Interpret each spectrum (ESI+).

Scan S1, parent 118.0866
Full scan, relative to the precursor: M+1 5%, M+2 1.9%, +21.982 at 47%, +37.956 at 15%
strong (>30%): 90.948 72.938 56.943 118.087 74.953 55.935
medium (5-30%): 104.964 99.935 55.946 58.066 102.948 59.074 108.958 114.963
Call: Likely inorganic or metal-containing ion. Estimated probability 0.80. RT 4.4 min. Energy setting: 40.

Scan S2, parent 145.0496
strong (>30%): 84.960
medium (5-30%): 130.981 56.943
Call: Ion formula probably C6H9O4+. Some main peaks are unassigned, so the spectrum may be mixed. The spectrum may be mixed. RT 4.4 min. Energy setting: 40.

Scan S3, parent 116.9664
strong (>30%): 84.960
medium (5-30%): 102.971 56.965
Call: Likely inorganic or metal-containing ion. Estimated probability 0.80. The spectrum may be mixed. RT 4.4 min. Energy setting: 40.

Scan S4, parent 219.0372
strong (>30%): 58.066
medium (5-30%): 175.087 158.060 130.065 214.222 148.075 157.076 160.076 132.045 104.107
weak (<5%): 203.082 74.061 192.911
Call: Unassigned. RT 4.5 min. Energy setting: 40.

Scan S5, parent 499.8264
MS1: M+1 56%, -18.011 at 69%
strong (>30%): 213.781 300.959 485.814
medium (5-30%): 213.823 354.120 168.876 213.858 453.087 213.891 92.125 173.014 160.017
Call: Likely inorganic or metal-containing ion. Estimated probability 0.65. RT 4.5 min. Energy setting: 40.

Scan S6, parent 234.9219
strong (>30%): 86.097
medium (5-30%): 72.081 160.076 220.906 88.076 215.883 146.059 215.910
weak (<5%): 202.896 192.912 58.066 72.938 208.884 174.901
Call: Unassigned. The spectrum may be mixed. RT 4.5 min. Energy setting: 40.

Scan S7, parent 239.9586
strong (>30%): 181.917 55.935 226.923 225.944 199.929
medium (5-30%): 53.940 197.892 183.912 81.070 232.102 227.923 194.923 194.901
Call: Likely inorganic or metal-containing ion. Estimated probability 0.80. The spectrum may be mixed. RT 4.5 min. Energy setting: 40.

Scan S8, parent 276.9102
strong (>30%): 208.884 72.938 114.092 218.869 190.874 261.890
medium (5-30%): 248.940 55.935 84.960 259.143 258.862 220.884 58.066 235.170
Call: Likely inorganic or metal-containing ion. Estimated probability 0.80. The spectrum may be mixed. RT 4.5 min. Energy setting: 40.

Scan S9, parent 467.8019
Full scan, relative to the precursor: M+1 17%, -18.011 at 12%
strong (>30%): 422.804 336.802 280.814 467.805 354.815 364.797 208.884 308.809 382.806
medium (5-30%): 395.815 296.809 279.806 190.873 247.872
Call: Likely inorganic or metal-containing ion. Estimated probability 0.80. RT 4.5 min. Energy setting: 40.

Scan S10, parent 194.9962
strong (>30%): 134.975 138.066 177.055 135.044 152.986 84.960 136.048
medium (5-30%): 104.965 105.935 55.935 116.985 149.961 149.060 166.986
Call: Precursor loses C2H2O to 152.986, C2H4O2 to 134.975. The spectrum may be mixed. RT 4.5 min. Energy setting: 40.

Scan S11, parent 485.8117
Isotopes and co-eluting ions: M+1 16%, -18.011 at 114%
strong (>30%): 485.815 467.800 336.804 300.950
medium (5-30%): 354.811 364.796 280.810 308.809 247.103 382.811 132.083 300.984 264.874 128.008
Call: Likely inorganic or metal-containing ion. Estimated probability 0.65. RT 4.5 min. Energy setting: 40.

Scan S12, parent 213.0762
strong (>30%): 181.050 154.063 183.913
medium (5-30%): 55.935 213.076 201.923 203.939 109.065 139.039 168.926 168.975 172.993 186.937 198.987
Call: Tentatively Methyl syringate, COC(=O)c1cc(OC)c(O)c(OC)c1 (C10H12O5, [M+H]+). Likely class: Benzene and substituted derivatives. Estimated probability 0.52. The spectrum may be mixed. RT 4.5 min. Energy setting: 40.
Assigned peaks: 109.065 = C7H9O+ | 139.039 = C7H7O3+ loss of C3H6O2 | 154.063 = C8H10O3+• | 181.050 = C9H9O4+ loss of CH4O | 213.076 = C10H13O5+ precursor
Ranked candidates for C10H12O5 [M+H]+: Methyl syringate, COC(=O)c1cc(OC)c(O)c(OC)c1 (0.52) | other (0.48)

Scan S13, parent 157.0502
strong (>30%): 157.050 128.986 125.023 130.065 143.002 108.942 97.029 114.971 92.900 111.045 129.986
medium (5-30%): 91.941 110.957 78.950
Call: Precursor loses CH4O to 125.023, CH2O2 to 111.045, C2H4O2 to 97.029. Fragments with one fitting formula: 111.045 C6H7O2+, 97.029 C5H5O2+. The spectrum may be mixed. RT 4.5 min. Energy setting: 40.

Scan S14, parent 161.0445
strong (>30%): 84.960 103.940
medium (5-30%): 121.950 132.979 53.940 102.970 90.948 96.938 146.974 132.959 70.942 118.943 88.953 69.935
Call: Ion formula probably C6H9O5+. This spectrum alone may not be enough to confirm it. Some main peaks are unassigned, so the spectrum may be mixed. The spectrum may be mixed. RT 4.5 min. Energy setting: 40.

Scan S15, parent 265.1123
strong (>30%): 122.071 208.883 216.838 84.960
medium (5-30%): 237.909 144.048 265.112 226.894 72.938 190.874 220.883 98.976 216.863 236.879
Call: Ion formula probably C12H17N4OS+. The spectrum may be mixed. RT 4.5 min. Energy setting: 40.

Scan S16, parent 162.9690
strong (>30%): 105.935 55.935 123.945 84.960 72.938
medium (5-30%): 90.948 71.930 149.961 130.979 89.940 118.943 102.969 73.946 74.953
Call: Likely inorganic or metal-containing ion. Estimated probability 0.80. The spectrum may be mixed. RT 4.5 min. Energy setting: 40.

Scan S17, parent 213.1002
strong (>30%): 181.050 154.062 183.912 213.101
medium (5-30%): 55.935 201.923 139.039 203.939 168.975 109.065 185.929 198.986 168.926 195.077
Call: Fragments with one fitting formula: 109.065 C7H9O+. The spectrum may be mixed. RT 4.5 min. Energy setting: 40.

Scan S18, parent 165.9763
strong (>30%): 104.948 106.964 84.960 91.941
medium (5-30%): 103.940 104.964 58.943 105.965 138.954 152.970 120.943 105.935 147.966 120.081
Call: Likely inorganic or metal-containing ion. Estimated probability 0.80. The spectrum may be mixed. RT 4.5 min. Energy setting: 40.

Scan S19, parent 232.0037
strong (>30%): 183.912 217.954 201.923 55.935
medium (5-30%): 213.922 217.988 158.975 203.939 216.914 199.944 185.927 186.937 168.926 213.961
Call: Likely inorganic or metal-containing ion. Estimated probability 0.80. The spectrum may be mixed. RT 4.5 min. Energy setting: 40.

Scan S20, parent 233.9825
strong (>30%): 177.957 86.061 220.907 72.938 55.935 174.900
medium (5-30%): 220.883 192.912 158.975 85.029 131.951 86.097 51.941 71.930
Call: Likely inorganic or metal-containing ion. Estimated probability 0.65. The spectrum may be mixed. RT 4.5 min. Energy setting: 40.

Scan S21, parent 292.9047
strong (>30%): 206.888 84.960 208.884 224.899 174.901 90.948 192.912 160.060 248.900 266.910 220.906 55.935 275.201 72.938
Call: Likely inorganic or metal-containing ion. Estimated probability 0.65. The spectrum may be mixed. RT 4.5 min. Energy setting: 40.

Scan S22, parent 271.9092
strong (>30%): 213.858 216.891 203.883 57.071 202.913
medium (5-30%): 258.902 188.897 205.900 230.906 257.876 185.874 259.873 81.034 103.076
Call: Likely inorganic or metal-containing ion. Estimated probability 0.80. The spectrum may be mixed. RT 4.5 min. Energy setting: 40.

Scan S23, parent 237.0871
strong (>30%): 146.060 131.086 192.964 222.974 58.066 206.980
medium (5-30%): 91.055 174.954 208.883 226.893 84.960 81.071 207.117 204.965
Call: Ion formula probably C11H13N2O4+. Estimated probability 0.68. The spectrum may be mixed. RT 4.6 min. Energy setting: 40.
Assigned peaks: 58.066 = C3H8N+ | 81.071 = C6H9+ | 91.055 = C7H7+ | 131.086 = C10H11+ | 146.060 = C9H8NO+ loss of C2H5NO3
Ranked candidates for C11H12N2O4 [M+H]+: Formylkynurenine, NC(CC(=O)c1ccccc1NC=O)C(=O)O (0.26) | 4-(2-aminophenyl)-2-formamido-4-oxobutanoic acid, Nc1ccccc1C(=O)CC(NC=O)C(=O)O (0.03) | other (0.71)

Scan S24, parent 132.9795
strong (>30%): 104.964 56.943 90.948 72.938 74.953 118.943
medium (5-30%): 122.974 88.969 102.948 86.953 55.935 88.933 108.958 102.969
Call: Likely inorganic or metal-containing ion. Estimated probability 0.80. The spectrum may be mixed. RT 4.6 min. Energy setting: 40.

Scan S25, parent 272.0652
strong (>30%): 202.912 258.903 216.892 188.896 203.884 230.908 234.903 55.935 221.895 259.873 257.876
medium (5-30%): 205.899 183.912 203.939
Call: No annotation. The spectrum may be mixed. RT 4.6 min. Energy setting: 40.

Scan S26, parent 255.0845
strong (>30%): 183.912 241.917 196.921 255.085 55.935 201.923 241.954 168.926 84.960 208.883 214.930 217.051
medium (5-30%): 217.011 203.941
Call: Not annotated. The spectrum may be mixed. RT 4.6 min. Energy setting: 40.

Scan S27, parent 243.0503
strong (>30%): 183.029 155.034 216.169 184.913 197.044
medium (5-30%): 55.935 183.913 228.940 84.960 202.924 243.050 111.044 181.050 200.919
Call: Precursor loses C2H4O2 to 183.029. Fragments with one fitting formula: 111.044 C6H7O2+. The spectrum may be mixed. RT 4.6 min. Energy setting: 40.

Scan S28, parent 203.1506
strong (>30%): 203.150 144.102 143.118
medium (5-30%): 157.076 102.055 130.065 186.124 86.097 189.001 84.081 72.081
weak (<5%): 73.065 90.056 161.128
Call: Ion C8H19N4O2+, likely [M+H]+ of C8H18N4O2; structure open. Likely class: Carboxylic acids and derivatives. Estimated probability 0.75. The spectrum may be mixed. RT 4.6 min. Energy setting: 40.
Assigned peaks: 72.081 = C4H10N+ | 73.065 = C4H9O+ | 84.081 = C5H10N+ | 86.097 = C5H12N+ | 90.056 = C3H8NO2+ | 102.055 = C4H8NO2+ | 143.118 = C7H15N2O+ loss of CH4N2O | 144.102 = C7H14NO2+ loss of CH5N3 | 161.128 = C7H17N2O2+ loss of CH2N2 | 186.124 = C8H16N3O2+ loss of NH3 | 203.150 = C8H19N4O2+ precursor
Ranked candidates for C8H18N4O2 [M+H]+: COCC(=O)NCCCCNC(=N)N (in silico) (0.16) | CC(O)C(=O)NCCCCNC(=N)N (in silico) (0.04) | other (0.80)

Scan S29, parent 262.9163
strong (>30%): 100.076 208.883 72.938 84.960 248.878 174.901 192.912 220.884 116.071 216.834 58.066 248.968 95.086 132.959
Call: Fragments with one fitting formula: 58.066 C3H8N+. The spectrum may be mixed. RT 4.6 min. Energy setting: 40.

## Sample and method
Organism: Triticum aestivum
Mass spectrometer: Thermo Q Exactive HF-X Orbitrap
This injection: material: grain; method: positive polarity, C18; strain: Zhengmai 7698; extract: 80% methanol; chromatography: Reversed phase; Thermo Hypersil GOLD C18 (100 x 2.1mm, 1.9um); sample source: wheat grains
Title: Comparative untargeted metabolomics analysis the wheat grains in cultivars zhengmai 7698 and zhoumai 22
